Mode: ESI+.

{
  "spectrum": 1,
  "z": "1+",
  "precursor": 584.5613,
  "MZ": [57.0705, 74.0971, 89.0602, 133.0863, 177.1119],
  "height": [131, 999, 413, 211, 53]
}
Tentative composition C36H74NO4+. Class: Glycerolipids. It comes off at 11.0 min.
Peak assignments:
57.0705: C4H9+

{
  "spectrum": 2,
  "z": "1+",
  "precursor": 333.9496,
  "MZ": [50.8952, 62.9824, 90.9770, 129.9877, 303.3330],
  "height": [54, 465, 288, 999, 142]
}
Likely inorganic or metal-containing ion. It comes off at 13.2 min.

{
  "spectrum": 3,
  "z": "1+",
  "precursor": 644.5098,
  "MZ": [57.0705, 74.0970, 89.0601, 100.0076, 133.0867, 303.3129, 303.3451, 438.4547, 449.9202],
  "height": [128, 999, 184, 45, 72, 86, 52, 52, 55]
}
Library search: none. No formula scored well. Fragments with one fitting formula: 133.0867 C6H13O3+, 89.0601 C4H9O2+, 74.0970 C4H12N+, 57.0705 C4H9+. It comes off at 11.5 min.

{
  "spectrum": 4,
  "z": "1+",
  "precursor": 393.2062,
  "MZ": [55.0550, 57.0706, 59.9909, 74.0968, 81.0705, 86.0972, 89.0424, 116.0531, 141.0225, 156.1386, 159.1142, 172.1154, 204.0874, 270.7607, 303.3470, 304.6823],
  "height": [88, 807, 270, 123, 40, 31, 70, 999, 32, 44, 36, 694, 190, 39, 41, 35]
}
Ion C18H37N2OS3+, likely [M+H]+ of C18H36N2OS3; structure open. It comes off at 11.0 min.
Peak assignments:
55.0550: C4H7+
57.0706: C4H9+
59.9909: CH2NS+
74.0968: C4H12N+
81.0705: C6H9+
89.0424: C4H9S+
116.0531: C5H10NS+
156.1386: C9H18NO+
172.1154: C9H18NS+
204.0874: C9H18NS2+
Ranked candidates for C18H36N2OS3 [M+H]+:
CCCCN(CCCC)C(=O)SSC(=S)N(CCCC)CCCC (in silico), p=16%
CCCCN(CCCC)C(=S)S(=O)C(=S)N(CCCC)CCCC (in silico), p=3%
not listed, p=81%

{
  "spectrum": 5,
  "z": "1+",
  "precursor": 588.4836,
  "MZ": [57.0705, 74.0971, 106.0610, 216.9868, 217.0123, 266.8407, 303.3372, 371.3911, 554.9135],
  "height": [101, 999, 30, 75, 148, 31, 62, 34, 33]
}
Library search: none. Ranked ion formulas (unconfirmed): C33H66NO7+ (34% of fragment height). Fragments with one fitting formula: 74.0971 C4H12N+. It comes off at 11.4 min.

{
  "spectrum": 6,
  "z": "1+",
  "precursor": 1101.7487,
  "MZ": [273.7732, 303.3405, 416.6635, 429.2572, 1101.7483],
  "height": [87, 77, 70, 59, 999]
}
Tentative composition C54H110NaO20+. Another ion of the same compound would help confirm this. It comes off at 11.2 min.

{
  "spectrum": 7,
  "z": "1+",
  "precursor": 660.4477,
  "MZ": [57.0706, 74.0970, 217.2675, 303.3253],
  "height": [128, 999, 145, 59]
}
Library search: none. Ranked ion formulas (unconfirmed): C38H62NO8+ (47% of fragment height). Fragments with one fitting formula: 74.0970 C4H12N+. It comes off at 11.5 min.

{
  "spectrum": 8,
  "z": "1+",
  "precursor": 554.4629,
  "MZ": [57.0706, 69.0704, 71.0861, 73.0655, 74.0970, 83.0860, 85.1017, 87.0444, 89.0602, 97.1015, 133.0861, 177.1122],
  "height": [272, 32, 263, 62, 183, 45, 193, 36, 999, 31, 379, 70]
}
Tentatively CCCCCCCCCCCCCCCOCCOCCOCCOCCOCCOCCOCCO or a related isomer (C29H60O8, [M+NH4]+). Class: Organooxygen compounds. It comes off at 11.1 min.
Peak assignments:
57.0706: C4H9+
71.0861: C5H11+
73.0655: C4H9O+
83.0860: C6H11+
85.1017: C6H13+
Ranked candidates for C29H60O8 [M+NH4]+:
CCCCCCCCCCCCCCCOCCOCCOCCOCCOCCOCCOCCO, p=64%
not listed, p=36%

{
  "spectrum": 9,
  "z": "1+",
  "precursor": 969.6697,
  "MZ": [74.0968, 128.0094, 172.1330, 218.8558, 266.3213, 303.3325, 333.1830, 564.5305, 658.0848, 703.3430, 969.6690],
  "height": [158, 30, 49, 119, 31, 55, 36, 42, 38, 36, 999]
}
The ion is C48H98NaO17+. Another ion of the same compound would help confirm this. It comes off at 11.2 min.

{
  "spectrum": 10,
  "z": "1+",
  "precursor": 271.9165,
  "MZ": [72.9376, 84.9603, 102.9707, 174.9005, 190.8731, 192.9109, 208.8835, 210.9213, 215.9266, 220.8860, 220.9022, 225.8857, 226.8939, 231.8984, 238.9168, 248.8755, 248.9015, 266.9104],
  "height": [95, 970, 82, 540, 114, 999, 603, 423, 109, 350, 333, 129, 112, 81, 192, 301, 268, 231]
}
Likely inorganic or metal-containing ion. It comes off at 14.0 min.

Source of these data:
Source given for the study: environmental samples
Acquired on: Q Exactive HF
Preparation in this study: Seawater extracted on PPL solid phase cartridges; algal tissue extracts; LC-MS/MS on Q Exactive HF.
Extract: PPL solid phase extraction
Setting: kelp forest site 2
Water position: Benthos
Material: seawater dissolved organic matter
Project: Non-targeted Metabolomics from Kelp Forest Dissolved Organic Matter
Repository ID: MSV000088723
